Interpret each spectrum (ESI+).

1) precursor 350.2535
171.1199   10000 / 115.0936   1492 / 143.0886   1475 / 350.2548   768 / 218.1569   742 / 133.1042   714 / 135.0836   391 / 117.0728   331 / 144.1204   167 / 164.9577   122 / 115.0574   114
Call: Formula candidates: C21H36NOS+ 0.43. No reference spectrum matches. It comes off at 54 s.

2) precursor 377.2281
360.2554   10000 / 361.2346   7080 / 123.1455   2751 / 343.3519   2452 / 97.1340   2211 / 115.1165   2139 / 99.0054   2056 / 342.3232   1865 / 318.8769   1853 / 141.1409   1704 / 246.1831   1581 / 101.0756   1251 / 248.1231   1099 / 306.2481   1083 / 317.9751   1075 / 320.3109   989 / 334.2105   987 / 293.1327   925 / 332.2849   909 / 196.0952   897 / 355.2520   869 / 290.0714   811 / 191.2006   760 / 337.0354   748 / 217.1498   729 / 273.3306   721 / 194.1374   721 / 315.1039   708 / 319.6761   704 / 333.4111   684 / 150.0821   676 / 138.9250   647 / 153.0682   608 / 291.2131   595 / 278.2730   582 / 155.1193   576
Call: Ion formula probably C20H34NaO5+. This scan alone may not settle the call. Some main peaks are unassigned, so the spectrum may be mixed. It comes off at 64 s.

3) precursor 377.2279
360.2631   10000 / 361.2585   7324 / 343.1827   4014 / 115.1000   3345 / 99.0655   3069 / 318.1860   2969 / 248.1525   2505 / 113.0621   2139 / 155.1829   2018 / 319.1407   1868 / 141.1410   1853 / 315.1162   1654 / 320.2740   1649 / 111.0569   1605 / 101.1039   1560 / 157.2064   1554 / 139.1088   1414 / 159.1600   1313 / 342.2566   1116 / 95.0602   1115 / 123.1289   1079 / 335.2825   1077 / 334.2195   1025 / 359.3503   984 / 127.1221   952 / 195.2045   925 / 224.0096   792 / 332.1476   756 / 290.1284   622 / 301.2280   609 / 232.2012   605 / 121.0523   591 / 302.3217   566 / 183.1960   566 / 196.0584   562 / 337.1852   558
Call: Ion formula probably C20H34NaO5+. This scan alone may not settle the call. Some main peaks are unassigned, so the spectrum may be mixed. It comes off at 98 s.

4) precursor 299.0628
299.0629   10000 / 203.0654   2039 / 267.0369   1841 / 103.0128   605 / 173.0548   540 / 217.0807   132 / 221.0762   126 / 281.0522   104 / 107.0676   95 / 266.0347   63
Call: Neutral losses: CH4O to 267.0369. Low-mass fragments fit 173.0548 C6H9N2O4+. Formula candidates: C8H16N2O8P+ 0.37. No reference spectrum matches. It comes off at 145 s.

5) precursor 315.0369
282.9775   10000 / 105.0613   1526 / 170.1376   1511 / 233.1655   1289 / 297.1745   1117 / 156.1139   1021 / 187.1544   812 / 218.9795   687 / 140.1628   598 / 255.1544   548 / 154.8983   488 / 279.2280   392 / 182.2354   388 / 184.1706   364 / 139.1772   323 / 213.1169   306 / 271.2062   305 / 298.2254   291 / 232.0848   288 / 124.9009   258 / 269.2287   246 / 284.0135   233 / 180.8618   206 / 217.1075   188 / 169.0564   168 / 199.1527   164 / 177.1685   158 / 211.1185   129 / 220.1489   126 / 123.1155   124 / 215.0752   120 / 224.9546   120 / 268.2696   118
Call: Ion formula probably C7H18NaO8P2+. This scan alone may not settle the call. Some main peaks are unassigned, so the spectrum may be mixed. It comes off at 163 s.

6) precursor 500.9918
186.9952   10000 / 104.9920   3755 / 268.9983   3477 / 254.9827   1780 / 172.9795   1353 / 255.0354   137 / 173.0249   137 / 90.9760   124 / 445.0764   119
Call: Formula candidates: C17H13N2O12S2+ 0.08. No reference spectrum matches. It comes off at 164 s.

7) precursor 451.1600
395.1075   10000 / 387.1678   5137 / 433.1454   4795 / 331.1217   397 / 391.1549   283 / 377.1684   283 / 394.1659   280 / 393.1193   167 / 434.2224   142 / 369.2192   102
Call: Formula candidates: C20H28NaO10+ 0.37. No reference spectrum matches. It comes off at 208 s.

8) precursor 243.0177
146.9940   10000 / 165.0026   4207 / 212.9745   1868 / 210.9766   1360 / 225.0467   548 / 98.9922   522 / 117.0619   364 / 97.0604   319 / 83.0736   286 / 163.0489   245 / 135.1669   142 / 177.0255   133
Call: Formula candidates: C6H11O8S+ 0.12. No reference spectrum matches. It comes off at 385 s.

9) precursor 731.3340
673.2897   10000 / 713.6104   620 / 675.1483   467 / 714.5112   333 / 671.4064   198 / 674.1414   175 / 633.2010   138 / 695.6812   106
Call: Formula candidates: C31H55O19+ 0.09. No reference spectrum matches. It comes off at 418 s.

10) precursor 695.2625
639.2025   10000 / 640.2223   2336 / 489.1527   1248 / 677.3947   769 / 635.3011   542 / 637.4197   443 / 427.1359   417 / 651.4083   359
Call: Neutral losses: C4H8 to 639.2025. Formula candidates: C44H39O8+ 0.19. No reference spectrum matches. It comes off at 424 s.

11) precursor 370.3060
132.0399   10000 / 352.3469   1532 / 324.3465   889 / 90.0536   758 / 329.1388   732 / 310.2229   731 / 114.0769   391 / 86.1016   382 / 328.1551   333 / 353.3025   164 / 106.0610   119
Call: Ion C20H40N3O3+, likely [M+H]+ of C20H39N3O3; structure open. Likely class: Carboxylic acids and derivatives. This scan alone may not settle the call. Estimated probability 0.90. It comes off at 447 s.
Annotated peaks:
  132.0399 C3H6N3O3+

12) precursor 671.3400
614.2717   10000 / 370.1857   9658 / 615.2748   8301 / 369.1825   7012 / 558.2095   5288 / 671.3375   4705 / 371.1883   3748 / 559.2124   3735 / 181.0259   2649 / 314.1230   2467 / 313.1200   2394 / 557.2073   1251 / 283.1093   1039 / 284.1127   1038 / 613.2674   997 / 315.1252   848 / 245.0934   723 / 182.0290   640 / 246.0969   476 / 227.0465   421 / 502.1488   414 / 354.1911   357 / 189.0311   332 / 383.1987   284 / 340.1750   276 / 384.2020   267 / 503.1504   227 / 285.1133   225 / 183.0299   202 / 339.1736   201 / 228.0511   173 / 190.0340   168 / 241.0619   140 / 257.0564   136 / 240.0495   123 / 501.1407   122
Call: Neutral losses: C4H8 to 615.2748. Formula candidates: C35H52NaO11+ 0.08. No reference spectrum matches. It comes off at 529 s.

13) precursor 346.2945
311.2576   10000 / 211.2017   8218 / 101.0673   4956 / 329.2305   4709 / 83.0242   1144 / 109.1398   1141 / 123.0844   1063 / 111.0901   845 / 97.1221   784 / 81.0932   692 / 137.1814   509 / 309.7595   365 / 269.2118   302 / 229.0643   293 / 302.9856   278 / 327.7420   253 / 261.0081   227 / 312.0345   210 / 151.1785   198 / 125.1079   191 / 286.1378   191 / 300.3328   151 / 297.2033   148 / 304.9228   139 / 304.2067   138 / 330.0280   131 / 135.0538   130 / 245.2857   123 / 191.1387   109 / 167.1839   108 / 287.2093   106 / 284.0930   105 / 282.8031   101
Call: Ion formula probably C19H40NO4+. This scan alone may not settle the call. Some main peaks are unassigned, so the spectrum may be mixed. It comes off at 611 s.

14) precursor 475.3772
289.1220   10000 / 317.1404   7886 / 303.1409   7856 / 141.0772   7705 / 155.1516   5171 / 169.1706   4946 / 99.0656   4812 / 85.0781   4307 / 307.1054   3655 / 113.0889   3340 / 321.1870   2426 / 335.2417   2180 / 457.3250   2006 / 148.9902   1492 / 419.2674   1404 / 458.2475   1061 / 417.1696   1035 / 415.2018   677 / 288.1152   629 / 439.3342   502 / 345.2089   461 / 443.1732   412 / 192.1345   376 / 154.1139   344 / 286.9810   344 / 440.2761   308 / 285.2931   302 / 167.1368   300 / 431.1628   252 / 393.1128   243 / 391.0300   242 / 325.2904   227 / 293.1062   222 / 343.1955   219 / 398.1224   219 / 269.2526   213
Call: Ion formula probably C30H51O4+. This scan alone may not settle the call. Some main peaks are unassigned, so the spectrum may be mixed. It comes off at 1051 s.

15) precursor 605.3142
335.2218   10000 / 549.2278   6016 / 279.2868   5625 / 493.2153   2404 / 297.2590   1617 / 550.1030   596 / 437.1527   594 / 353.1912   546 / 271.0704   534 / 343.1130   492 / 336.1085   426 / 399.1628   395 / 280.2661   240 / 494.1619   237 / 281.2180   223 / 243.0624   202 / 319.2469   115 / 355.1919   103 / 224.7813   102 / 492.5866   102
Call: Ion formula C33H51O6P2+; adduct and structure open. This scan alone may not settle the call. Some main peaks are unassigned, so the spectrum may be mixed. It comes off at 1208 s.

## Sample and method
Sample origin: Homo sapiens
Instrument: LTQ Velos ETD
Clinical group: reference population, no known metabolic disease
Material: cerebrospinal fluid
Method: LC-MS/MS lipidomics, positive mode
Title: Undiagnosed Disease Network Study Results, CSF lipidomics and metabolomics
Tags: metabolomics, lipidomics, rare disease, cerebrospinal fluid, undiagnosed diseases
